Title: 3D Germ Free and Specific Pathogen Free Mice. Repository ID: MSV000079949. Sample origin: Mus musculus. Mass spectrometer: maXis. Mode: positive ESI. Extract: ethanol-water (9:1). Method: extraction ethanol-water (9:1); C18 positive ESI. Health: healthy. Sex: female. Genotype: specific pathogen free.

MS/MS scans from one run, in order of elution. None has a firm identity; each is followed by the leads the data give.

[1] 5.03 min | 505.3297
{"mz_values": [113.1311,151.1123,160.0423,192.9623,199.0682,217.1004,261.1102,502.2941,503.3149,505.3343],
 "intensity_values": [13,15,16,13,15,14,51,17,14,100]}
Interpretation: Low-mass fragments fit 151.1123 C10H15O+.

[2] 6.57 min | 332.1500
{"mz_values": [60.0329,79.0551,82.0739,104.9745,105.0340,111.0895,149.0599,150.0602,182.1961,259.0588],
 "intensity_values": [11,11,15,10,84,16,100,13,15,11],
 "assignment": ["","C6H7+","","","C7H5O+","","C9H9O2+","","","C14H11O5+"]}
Interpretation: Best ion formula, uncertain: C18H22NO5+. Estimated probability 0.64.

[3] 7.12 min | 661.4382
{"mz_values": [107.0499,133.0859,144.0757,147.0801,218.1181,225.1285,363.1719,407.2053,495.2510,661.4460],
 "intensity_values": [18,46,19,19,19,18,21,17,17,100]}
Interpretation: Low-mass fragments fit 107.0499 C7H7O+.

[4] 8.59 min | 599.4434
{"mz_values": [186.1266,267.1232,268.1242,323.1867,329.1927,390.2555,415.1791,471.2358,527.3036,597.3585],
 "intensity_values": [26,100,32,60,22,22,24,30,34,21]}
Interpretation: Unassigned.
